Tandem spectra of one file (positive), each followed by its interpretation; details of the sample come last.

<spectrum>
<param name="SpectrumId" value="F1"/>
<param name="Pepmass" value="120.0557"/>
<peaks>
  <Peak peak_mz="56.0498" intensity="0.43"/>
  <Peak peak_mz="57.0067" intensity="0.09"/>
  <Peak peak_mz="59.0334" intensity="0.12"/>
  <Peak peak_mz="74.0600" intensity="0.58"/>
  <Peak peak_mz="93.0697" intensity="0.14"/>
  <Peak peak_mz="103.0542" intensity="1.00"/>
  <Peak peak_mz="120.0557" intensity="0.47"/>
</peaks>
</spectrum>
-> The ion is C6H6N3+. A better scan would help confirm this. RT = 62 s

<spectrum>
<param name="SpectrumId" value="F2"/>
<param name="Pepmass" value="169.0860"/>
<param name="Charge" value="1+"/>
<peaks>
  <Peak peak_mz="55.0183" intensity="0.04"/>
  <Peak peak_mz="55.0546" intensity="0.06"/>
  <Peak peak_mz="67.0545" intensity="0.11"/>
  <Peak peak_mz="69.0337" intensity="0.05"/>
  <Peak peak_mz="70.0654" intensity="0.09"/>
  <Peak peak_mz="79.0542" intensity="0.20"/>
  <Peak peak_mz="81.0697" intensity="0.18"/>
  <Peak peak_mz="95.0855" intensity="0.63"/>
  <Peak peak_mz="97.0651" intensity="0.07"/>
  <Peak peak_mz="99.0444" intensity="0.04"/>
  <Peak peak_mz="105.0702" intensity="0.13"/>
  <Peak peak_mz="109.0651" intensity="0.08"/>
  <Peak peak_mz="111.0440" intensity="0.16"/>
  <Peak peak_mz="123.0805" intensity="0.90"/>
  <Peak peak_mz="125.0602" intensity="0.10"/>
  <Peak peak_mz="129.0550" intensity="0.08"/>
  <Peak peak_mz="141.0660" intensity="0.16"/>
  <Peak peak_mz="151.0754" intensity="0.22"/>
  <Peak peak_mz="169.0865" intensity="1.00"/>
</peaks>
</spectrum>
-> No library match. No formula scored well. Mass differences fit H2O to 151.0754, CH2O2 to 123.0805, CH2O2 + H2O to 105.0702, C2H2O3 to 95.0855. Fragments with one fitting formula: 141.0660 C6H9N2O2+, 129.0550 C6H9O3+, 125.0602 C7H9O2+, 123.0805 C8H11O+, 111.0440 C6H7O2+, 109.0651 C7H9O+, 105.0702 C8H9+, 97.0651 C6H9O+, 95.0855 C7H11+, 81.0697 C6H9+, 79.0542 C6H7+, 69.0337 C4H5O+, 67.0545 C5H7+, 55.0546 C4H7+. RT = 248 s

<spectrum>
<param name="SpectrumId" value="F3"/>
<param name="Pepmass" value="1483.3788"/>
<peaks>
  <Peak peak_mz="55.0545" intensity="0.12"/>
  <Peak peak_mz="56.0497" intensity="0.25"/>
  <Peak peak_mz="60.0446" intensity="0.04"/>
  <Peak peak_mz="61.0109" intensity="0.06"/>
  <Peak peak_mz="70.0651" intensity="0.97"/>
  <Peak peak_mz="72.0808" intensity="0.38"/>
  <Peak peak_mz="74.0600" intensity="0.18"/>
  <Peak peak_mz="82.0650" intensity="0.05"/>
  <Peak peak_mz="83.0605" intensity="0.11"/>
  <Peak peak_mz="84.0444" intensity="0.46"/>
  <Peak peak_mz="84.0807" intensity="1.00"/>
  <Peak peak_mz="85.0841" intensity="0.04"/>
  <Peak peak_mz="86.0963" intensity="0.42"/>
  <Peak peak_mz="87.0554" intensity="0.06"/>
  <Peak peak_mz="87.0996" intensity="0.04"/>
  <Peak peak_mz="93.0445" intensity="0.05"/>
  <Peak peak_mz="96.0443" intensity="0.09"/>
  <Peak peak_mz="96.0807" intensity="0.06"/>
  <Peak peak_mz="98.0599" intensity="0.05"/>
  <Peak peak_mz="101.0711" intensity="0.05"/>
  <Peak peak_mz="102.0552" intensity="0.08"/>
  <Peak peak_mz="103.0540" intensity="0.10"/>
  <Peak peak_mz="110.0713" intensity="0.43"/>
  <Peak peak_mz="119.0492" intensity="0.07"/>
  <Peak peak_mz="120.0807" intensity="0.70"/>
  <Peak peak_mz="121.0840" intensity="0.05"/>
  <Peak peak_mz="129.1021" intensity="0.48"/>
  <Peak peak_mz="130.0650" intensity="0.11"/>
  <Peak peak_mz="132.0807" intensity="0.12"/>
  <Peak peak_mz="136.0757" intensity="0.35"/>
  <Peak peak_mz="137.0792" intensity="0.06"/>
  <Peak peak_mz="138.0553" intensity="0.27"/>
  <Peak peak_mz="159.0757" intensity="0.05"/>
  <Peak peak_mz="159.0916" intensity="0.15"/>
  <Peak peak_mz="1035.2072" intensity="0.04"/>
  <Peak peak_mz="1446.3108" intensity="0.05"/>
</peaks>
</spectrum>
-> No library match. No formula scored well. Fragments with one fitting formula: 159.0916 C10H11N2+, 138.0553 C7H8NO2+, 136.0757 C8H10NO+, 132.0807 C9H10N+, 130.0650 C9H8N+, 129.1021 C6H13N2O+, 120.0807 C8H10N+, 110.0713 C5H8N3+, 103.0540 C8H7+, 102.0552 C4H8NO2+, 98.0599 C5H8NO+, 96.0807 C6H10N+, 96.0443 C5H6NO+, 87.0554 C3H7N2O+, 86.0963 C5H12N+, 84.0807 C5H10N+, 84.0444 C4H6NO+, 83.0605 C4H7N2+, 74.0600 C3H8NO+, 72.0808 C4H10N+, 70.0651 C4H8N+, 56.0497 C3H6N+, 55.0545 C4H7+. Commonly read as 159.0916 (tryptophan immonium), 136.0757 (tyrosine immonium), 120.0807 (phenylalanine immonium), though other structures fit. RT = 279 s

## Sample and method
Organism or sample type: Mus musculus
Acquired on: Q Exactive
This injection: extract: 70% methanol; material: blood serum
Project: BAAT knockout mouse metabolome
